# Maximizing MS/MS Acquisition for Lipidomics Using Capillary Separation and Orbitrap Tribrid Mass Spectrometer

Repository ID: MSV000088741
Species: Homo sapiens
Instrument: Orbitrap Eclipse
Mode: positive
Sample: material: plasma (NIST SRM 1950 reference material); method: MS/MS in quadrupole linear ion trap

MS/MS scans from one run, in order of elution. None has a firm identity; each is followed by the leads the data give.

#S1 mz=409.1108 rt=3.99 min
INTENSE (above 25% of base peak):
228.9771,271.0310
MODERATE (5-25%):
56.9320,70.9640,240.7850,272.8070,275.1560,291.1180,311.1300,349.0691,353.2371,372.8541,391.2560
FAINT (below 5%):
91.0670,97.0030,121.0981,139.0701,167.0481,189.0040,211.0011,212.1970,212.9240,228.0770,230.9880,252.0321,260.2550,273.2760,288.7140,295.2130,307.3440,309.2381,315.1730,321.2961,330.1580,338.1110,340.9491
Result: Formula: undetermined. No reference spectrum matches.

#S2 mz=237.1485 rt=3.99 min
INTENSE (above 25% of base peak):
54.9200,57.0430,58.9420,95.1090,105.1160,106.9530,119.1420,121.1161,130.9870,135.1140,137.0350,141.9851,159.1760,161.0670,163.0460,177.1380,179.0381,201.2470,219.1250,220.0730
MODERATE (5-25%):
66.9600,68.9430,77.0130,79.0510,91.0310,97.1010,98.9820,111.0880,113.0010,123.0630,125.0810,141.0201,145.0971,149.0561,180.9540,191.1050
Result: Losses from the precursor: C2H6O to 191.1050. Formula: undetermined. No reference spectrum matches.

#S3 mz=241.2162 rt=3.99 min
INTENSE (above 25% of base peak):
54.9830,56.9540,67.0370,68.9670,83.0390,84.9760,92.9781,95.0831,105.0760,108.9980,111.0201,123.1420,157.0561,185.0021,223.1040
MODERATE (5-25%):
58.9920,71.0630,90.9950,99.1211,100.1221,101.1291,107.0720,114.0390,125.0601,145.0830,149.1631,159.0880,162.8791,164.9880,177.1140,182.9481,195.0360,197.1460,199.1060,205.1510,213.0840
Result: Best ion formula, uncertain: C15H29O2+. Much of the strong signal is not assigned to this ion.

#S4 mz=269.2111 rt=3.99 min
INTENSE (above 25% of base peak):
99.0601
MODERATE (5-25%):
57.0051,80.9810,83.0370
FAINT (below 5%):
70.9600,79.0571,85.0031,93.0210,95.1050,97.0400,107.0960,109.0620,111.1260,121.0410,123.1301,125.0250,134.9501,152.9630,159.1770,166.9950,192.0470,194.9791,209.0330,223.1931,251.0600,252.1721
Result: Composition C16H29O3+; not identified further. This scan alone may not settle the call. Much of the strong signal is not assigned to this ion.

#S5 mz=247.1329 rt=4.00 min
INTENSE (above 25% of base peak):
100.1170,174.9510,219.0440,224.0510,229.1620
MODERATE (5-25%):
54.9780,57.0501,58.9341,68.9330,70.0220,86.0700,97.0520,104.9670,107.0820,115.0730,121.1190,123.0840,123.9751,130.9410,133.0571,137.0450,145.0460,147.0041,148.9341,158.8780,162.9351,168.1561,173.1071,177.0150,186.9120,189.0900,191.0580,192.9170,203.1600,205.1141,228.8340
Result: Formula: undetermined. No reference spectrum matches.

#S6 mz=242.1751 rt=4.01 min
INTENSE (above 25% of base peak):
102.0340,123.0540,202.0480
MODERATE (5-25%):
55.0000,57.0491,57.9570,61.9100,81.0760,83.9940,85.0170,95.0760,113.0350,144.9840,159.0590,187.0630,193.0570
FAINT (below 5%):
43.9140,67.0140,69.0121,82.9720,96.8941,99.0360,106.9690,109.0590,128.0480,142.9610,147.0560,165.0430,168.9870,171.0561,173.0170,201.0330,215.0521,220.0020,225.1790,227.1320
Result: Best ion formula, uncertain: C13H24NO3+. Much of the strong signal is not assigned to this ion.

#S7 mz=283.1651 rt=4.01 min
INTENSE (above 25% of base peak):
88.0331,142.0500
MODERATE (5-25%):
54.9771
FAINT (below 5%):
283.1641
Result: Best ion formula, uncertain: C14H23N2O4+. This scan alone may not settle the call. (p = 0.73).
Annotated peaks: 283.1641 C14H23N2O4+ precursor; 142.0500 C6H8NO3+
Chance of each structure for C7H11NO2 [2M+H]+: 24% 1-morpholin-4-ylprop-2-en-1-one, C=CC(=O)N1CCOCC1; 76% something else

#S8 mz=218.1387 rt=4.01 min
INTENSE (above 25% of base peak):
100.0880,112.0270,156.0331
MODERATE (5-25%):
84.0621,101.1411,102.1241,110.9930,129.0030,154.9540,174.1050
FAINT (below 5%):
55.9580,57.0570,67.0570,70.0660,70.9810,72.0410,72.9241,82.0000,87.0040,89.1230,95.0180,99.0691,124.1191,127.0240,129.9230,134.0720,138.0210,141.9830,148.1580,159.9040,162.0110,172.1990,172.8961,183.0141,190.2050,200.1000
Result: Composition C10H20NO4+; not identified further. Much of the strong signal is not assigned to this ion.

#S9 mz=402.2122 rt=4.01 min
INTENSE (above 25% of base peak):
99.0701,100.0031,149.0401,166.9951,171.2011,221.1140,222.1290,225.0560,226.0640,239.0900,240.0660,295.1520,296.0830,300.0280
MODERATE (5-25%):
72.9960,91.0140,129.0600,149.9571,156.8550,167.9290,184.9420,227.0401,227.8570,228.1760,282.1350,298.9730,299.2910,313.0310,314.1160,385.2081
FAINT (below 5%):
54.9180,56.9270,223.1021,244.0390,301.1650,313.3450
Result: Likely siloxane background ion. This scan alone may not settle the call. (p = 0.93)

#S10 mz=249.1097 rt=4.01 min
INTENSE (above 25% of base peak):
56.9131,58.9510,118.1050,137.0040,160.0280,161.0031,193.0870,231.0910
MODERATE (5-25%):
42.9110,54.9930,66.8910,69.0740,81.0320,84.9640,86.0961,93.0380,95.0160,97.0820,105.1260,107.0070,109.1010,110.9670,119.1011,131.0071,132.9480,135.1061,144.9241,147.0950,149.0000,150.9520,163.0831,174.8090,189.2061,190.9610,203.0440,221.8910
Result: Best ion formula, uncertain: C12H18NaO4+. This ion alone may not settle the call. Much of the strong signal is not assigned to this ion.

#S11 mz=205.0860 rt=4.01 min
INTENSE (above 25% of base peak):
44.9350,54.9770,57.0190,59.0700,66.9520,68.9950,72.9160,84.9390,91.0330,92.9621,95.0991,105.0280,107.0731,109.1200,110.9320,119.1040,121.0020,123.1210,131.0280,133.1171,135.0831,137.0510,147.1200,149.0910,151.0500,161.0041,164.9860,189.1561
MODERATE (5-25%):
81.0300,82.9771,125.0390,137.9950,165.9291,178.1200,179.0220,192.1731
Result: Best ion formula, uncertain: C12H13O3+. This scan alone may not settle the call. Much of the strong signal is not assigned to this ion.

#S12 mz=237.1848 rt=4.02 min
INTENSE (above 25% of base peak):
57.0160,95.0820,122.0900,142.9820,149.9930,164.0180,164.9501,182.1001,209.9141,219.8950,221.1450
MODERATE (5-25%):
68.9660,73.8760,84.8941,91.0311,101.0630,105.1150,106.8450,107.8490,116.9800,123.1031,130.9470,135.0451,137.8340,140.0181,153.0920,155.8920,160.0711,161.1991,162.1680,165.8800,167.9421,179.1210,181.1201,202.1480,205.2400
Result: Best ion formula, uncertain: C15H25O2+. Much of the strong signal is not assigned to this ion.

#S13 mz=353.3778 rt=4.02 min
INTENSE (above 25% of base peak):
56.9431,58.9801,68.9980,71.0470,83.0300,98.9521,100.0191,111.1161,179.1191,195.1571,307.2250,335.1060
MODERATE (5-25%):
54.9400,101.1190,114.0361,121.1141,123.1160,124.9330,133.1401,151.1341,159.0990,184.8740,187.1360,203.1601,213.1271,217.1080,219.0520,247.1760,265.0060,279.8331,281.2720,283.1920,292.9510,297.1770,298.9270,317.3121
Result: Formula: undetermined. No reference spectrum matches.

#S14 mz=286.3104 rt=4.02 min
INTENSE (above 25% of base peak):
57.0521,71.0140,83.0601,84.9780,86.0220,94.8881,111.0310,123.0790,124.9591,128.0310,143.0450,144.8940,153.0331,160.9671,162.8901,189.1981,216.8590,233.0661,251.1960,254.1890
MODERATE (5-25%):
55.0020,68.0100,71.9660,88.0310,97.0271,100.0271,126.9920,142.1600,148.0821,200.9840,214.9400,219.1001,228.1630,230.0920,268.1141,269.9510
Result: Best ion formula, uncertain: C18H40NO+. Much of the strong signal is not assigned to this ion.

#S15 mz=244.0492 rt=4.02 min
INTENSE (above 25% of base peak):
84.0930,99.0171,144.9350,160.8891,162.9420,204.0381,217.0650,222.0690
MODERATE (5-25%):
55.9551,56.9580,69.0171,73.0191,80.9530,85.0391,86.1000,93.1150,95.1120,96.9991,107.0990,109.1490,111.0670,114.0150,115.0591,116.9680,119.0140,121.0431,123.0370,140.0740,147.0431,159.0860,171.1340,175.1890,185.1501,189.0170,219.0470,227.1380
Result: Formula: undetermined. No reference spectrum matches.
